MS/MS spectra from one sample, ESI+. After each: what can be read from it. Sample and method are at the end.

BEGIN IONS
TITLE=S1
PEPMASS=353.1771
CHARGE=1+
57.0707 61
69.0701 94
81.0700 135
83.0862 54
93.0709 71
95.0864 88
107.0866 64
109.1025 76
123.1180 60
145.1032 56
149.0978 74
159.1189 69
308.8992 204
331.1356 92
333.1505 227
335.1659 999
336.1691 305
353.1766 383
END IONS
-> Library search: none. No confident formula. Losses from the precursor: H2O to 335.1659. Fragments with one fitting formula: 107.0866 C8H11+, 95.0864 C7H11+, 93.0709 C7H9+, 83.0862 C6H11+, 81.0700 C6H9+, 69.0701 C5H9+, 57.0707 C4H9+. Retention 5.4 min.

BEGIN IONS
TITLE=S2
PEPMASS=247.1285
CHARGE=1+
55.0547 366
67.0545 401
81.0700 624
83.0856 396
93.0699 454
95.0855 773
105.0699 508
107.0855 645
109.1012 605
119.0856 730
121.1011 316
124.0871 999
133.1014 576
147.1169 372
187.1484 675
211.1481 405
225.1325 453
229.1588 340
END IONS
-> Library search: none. No confident formula. Fragments with one fitting formula: 133.1014 C10H13+, 121.1011 C9H13+, 107.0855 C8H11+, 95.0855 C7H11+, 83.0856 C6H11+, 81.0700 C6H9+, 67.0545 C5H7+, 55.0547 C4H7+. Retention 5.0 min.

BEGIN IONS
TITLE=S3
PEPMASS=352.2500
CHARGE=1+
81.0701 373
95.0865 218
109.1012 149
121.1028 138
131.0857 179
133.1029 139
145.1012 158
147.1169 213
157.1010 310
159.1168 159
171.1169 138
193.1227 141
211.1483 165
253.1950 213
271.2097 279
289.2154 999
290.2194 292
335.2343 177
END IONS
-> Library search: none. Formula candidates: C20H34NO4+, score 0.10. Fragments with one fitting formula: 159.1168 C12H15+, 147.1169 C11H15+, 145.1012 C11H13+, 131.0857 C10H11+, 109.1012 C8H13+, 95.0865 C7H11+, 81.0701 C6H9+. Retention 3.8 min.

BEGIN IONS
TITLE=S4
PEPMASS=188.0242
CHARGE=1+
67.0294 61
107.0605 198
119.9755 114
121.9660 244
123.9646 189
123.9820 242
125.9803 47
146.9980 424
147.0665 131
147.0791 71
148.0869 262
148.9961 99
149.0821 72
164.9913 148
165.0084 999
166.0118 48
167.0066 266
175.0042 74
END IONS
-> Probably not a sample metabolite as such: iron adduct ion, FeC5H12N2O2+. Confidence 0.65. Retention 5.9 min.

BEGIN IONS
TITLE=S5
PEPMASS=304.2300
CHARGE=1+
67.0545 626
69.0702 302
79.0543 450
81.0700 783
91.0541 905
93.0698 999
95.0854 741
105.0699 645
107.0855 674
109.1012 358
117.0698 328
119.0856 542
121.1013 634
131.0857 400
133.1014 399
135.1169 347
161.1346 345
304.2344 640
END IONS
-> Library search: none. Formula candidates: C16H34NO2S+, score 0.27. Fragments with one fitting formula: 95.0854 C7H11+, 93.0698 C7H9+, 91.0541 C7H7+, 81.0700 C6H9+, 79.0543 C6H7+, 69.0702 C5H9+, 67.0545 C5H7+. Often a marker: 91.0541 (benzyl or tropylium); isomers are possible. Retention 5.3 min.

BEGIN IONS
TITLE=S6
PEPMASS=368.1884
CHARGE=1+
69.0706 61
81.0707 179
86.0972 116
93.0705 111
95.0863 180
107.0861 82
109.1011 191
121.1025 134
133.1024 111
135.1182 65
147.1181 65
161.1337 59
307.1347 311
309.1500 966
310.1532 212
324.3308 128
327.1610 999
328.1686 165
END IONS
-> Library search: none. No confident formula. Fragments with one fitting formula: 109.1011 C8H13+, 107.0861 C8H11+, 95.0863 C7H11+, 93.0705 C7H9+, 86.0972 C5H12N+, 81.0707 C6H9+, 69.0706 C5H9+. Retention 5.3 min.

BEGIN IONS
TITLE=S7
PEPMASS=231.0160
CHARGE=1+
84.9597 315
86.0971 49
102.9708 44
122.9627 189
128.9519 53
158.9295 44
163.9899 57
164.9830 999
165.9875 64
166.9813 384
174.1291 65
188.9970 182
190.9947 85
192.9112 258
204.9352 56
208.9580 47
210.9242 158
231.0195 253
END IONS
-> Reads as inorganic or metal-containing ion. Confidence 0.80. Retention 8.6 min.

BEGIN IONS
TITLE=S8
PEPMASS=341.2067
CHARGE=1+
67.0549 49 C5H7+
69.0707 81 C5H9+
81.0700 133 C6H9+
83.0865 67 C6H11+
95.0865 101 C7H11+
107.0865 63 C8H11+
109.1024 91
119.0868 33
133.1023 31
135.1185 33
147.1183 33
163.0769 33
283.2461 73
301.2551 32
322.2665 60
323.1976 999 C20H28NaO2+ (H2O lost)
324.2003 247
341.2084 439 C20H30NaO3+ (precursor)
END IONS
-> Likely formula C20H30O3 ([M+Na]+, ion C20H30NaO3+). This scan alone may not settle the call. Confidence 0.78. Retention 5.3 min.
Candidates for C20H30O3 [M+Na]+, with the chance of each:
- 12-Hydroxyabietic acid, CC(C)C1=CC2=CCC3C(C)(C(=O)O)CCCC3(C)C2CC1O (5%)
- (Ent-7alpha)-7-Hydroxy-8(14),15-pimaradien-19-oic acid, C=CC1(C)C=C2C(O)CC3C(C)(C(=O)O)CCCC3(C)C2CC1 (5%)
- none of these (90%)

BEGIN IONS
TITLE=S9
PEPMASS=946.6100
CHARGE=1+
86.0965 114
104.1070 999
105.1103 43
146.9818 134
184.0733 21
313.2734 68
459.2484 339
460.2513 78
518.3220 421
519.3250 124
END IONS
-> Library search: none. No confident formula. Fragments with one fitting formula: 104.1070 C5H14NO+, 86.0965 C5H12N+. Often a marker: 104.1070 (choline); isomers are possible. Retention 5.2 min.

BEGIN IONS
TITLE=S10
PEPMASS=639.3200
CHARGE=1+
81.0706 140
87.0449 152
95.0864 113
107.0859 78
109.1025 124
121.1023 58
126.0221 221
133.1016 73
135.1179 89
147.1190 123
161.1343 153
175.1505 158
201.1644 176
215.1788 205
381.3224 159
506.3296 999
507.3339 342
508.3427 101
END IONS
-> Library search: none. No confident formula. Fragments with one fitting formula: 135.1179 C10H15+, 133.1016 C10H13+, 121.1023 C9H13+, 107.0859 C8H11+, 95.0864 C7H11+, 87.0449 C4H7O2+, 81.0706 C6H9+. Retention 5.0 min.

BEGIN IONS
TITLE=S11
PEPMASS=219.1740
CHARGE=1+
57.0703 206 C4H9+ (C11H14O lost)
67.0548 12 C5H7+ (C10H16O lost)
81.0706 21 C6H9+ (C9H14O lost)
93.0707 13 C7H9+ (C8H14O lost)
95.0862 17 C7H11+ (C8H12O lost)
113.9639 27
119.0869 16
121.1023 13
123.0815 13 C8H11O+ (C7H12 lost)
131.9760 14
135.0820 17
135.1180 11 C10H15+ (C5H8O lost)
145.1023 12
159.1182 12
161.1325 23 C12H17+ (C3H6O lost)
163.1115 62 C11H15O+ (C4H8 lost)
203.1436 49 C14H19O+ (CH4 lost)
219.1743 999 C15H23O+ (precursor)
END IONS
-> [M+H-H2O]+ of C15H24O2; best candidate, uncertain: 3,5-Di-tert-butyl-4-hydroxybenzyl alcohol, CC(C)(C)c1cc(CO)cc(C(C)(C)C)c1O. Confidence 0.51. Retention 5.4 min.
Candidates, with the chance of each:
- 3,5-Di-tert-butyl-4-hydroxybenzyl alcohol, CC(C)(C)c1cc(CO)cc(C(C)(C)C)c1O as [M+H-H2O]+ (51%)
- C=C1C=C(C(C)(C)C)C(=O)C(C(C)(C)C)=C1 as [M+H]+ (5%)
- none of these (44%)

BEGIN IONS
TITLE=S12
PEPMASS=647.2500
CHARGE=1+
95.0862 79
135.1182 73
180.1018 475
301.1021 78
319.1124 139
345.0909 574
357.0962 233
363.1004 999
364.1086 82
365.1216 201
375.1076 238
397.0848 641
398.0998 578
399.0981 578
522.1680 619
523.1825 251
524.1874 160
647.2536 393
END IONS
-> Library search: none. No confident formula. Fragments with one fitting formula: 95.0862 C7H11+. Retention 4.6 min.

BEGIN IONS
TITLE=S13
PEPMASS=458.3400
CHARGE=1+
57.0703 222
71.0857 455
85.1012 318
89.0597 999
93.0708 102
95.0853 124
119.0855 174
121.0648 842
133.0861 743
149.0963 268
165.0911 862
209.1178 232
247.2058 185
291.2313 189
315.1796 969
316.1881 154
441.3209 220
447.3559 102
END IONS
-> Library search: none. No confident formula. Fragments with one fitting formula: 119.0855 C9H11+, 95.0853 C7H11+, 93.0708 C7H9+, 89.0597 C4H9O2+, 85.1012 C6H13+, 71.0857 C5H11+, 57.0703 C4H9+. Often a marker: 89.0597 (polyethylene glycol unit); isomers are possible. Retention 5.5 min.

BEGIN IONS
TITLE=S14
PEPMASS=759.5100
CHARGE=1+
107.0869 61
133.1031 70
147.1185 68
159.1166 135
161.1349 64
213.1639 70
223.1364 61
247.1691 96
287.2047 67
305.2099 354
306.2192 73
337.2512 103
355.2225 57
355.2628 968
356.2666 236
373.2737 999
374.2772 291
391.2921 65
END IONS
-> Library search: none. No confident formula. Fragments with one fitting formula: 159.1166 C12H15+. Retention 4.4 min.

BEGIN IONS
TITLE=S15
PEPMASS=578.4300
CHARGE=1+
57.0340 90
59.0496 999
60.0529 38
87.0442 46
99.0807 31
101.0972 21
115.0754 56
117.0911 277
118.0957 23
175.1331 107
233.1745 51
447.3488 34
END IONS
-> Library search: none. Formula candidates: C30H60NO9+, score 0.16. Fragments with one fitting formula: 59.0496 C3H7O+, 57.0340 C3H5O+. Retention 5.7 min.

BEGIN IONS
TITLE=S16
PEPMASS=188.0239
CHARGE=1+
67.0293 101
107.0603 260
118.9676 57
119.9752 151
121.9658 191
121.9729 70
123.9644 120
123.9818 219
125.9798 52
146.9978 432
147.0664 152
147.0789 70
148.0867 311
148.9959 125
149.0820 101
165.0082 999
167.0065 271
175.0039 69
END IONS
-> Probably not a sample metabolite as such: iron adduct ion, FeC5H12N2O2+. Confidence 0.65. Retention 6.4 min.

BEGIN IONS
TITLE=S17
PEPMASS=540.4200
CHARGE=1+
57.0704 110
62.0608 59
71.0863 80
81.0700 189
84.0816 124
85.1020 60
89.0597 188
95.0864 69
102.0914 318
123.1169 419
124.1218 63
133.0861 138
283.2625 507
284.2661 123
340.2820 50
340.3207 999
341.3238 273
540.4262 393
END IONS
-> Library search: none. No confident formula. Fragments with one fitting formula: 123.1169 C9H15+, 95.0864 C7H11+, 89.0597 C4H9O2+, 85.1020 C6H13+, 84.0816 C5H10N+, 81.0700 C6H9+, 71.0863 C5H11+, 62.0608 C2H8NO+, 57.0704 C4H9+. Often a marker: 89.0597 (polyethylene glycol unit); isomers are possible. Retention 5.4 min.

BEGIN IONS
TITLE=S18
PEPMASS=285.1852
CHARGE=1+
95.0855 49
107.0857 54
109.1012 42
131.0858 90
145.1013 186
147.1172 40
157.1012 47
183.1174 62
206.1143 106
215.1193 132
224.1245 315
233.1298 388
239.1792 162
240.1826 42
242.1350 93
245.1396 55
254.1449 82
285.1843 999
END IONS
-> Composition C19H25O2+; not identified further. Possibly formed in the source. Retention 3.8 min.

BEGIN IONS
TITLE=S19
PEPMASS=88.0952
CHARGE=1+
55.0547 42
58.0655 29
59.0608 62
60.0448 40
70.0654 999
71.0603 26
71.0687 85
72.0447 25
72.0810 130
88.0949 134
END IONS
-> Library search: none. No confident formula. Retention 7.3 min.

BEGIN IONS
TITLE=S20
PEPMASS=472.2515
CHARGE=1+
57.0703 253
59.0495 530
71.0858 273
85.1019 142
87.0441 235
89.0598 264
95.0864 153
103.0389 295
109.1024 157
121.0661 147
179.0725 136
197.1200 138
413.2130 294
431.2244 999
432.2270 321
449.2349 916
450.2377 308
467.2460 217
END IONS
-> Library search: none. No confident formula. Fragments with one fitting formula: 103.0389 C4H7O3+, 95.0864 C7H11+, 89.0598 C4H9O2+, 87.0441 C4H7O2+, 85.1019 C6H13+, 71.0858 C5H11+, 59.0495 C3H7O+, 57.0703 C4H9+. Often a marker: 89.0598 (polyethylene glycol unit); isomers are possible. Retention 5.4 min.

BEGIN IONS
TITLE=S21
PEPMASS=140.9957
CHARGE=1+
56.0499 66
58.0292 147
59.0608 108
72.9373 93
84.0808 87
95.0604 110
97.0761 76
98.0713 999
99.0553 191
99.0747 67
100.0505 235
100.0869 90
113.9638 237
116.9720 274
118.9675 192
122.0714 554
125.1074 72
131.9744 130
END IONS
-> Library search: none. No confident formula. Retention 6.6 min.

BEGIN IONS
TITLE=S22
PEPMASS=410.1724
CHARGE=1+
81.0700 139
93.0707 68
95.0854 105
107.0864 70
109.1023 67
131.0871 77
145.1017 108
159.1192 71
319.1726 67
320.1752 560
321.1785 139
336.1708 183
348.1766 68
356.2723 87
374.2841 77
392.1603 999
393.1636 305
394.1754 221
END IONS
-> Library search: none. No confident formula. Losses from the precursor: H2O to 392.1603, C2H2O3 to 336.1708. Fragments with one fitting formula: 145.1017 C11H13+, 109.1023 C8H13+, 107.0864 C8H11+, 95.0854 C7H11+, 93.0707 C7H9+, 81.0700 C6H9+. Retention 4.7 min.

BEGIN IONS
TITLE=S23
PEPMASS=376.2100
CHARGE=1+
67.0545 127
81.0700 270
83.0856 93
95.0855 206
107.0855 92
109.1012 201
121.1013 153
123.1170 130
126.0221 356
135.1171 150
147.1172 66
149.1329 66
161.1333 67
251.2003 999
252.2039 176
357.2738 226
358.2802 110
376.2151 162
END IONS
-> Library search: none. No confident formula. Fragments with one fitting formula: 161.1333 C12H17+, 149.1329 C11H17+, 147.1172 C11H15+, 135.1171 C10H15+, 123.1170 C9H15+, 121.1013 C9H13+, 109.1012 C8H13+, 107.0855 C8H11+, 95.0855 C7H11+, 83.0856 C6H11+, 81.0700 C6H9+, 67.0545 C5H7+. Retention 4.4 min.

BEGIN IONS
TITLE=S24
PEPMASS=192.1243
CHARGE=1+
59.0609 208 C2H7N2+ (C7H7N3 lost)
83.0605 280 C4H7N2+ (C5H7N3 lost)
85.0761 279 C4H9N2+ (C5H5N3 lost)
109.0762 411 C6H9N2+ (C3H5N3 lost)
110.0714 643 C5H8N3+ (C4H6N2 lost)
111.0798 208
111.0917 302 C6H11N2+ (C3H3N3 lost)
112.0872 331 C5H10N3+ (C4H4N2 lost)
122.0714 225 C6H8N3+ (C3H6N2 lost)
123.9644 247
124.0871 230 C6H10N3+ (C3H4N2 lost)
134.0714 291 C7H8N3+ (C2H6N2 lost)
136.0871 293 C7H10N3+ (C2H4N2 lost)
149.0822 999 C7H9N4+ (C2H5N lost)
150.1046 361
151.0977 819 C7H11N4+ (C2H3N lost)
175.0978 298 C9H11N4+ (NH3 lost)
192.1247 845 C9H14N5+ (precursor)
END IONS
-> Best ion formula, uncertain: C9H14N5+. Confidence 0.88. Retention 5.9 min.

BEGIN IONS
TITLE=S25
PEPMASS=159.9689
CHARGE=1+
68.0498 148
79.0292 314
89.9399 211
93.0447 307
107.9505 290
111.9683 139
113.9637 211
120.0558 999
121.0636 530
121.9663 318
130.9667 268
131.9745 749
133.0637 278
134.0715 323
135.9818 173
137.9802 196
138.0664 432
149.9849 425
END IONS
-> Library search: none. No confident formula. Losses from the precursor: CO to 131.9745, CH2O2 to 113.9637. Retention 5.7 min.

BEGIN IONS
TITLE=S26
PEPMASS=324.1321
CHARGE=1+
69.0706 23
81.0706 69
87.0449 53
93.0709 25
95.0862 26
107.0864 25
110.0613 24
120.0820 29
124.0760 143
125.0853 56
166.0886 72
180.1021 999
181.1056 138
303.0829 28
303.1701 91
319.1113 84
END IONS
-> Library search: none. No confident formula. Fragments with one fitting formula: 87.0449 C4H7O2+, 81.0706 C6H9+. Retention 4.6 min.

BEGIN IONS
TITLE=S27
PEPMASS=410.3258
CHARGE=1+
57.0707 75 C4H9+
81.0700 108 C6H9+
85.0292 73 C4H5O2+
89.0596 100
95.0864 128 C7H11+
107.0867 75
109.1025 81
121.1015 97 C9H13+
135.1168 112 C10H15+
149.0964 86 C10H13O+
149.1345 72
161.1325 78 C12H17+
175.1480 81 C13H19+
215.1830 82
339.2685 107 C24H35O+ (H9NO3 lost)
348.1776 69
357.2784 999 C24H37O2+ (2 H2O + NH3 lost)
358.2821 351
END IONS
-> [M+NH4]+ of C24H40O4; probably Deoxycholic acid, CC(CCC(=O)O)C1CCC2C3CCC4CC(O)CCC4(C)C3CC(O)C12C or a near isomer. Confidence 0.82. Retention 5.3 min.
Candidates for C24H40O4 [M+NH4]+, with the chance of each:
- Deoxycholic acid, CC(CCC(=O)O)C1CCC2C3CCC4CC(O)CCC4(C)C3CC(O)C12C (40%)
- Hyodeoxycholic acid, CC(CCC(=O)O)C1CCC2C3CC(O)C4CC(O)CCC4(C)C3CCC12C (8%)
- ChenoDeoxyCholic acid, CC(CCC(=O)O)C1CCC2C3C(O)CC4CC(O)CCC4(C)C3CCC12C (8%)
- CC(CCC(=O)O)C1CCC2C3CCC4CC(O)CCC4(C)C3C(O)CC12C (4%)
- 11beta,12beta-Dihydroxy-5beta-cholan-24-oic Acid, CC(CCC(=O)O)C1CCC2C3CCC4CCCCC4(C)C3C(O)C(O)C12C (4%)
- none of these (36%)

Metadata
Sample origin: Mus musculus
MS platform: Q Exactive
Run details: genotype: Ldlr knockout; method: RPLC positive mode Q Exactive; medium: high-fat diet; time: age 13.5 weeks; health: obstructive sleep apnea model; treatment: intermittent hypoxia and hypercapnia; material: feces
Project: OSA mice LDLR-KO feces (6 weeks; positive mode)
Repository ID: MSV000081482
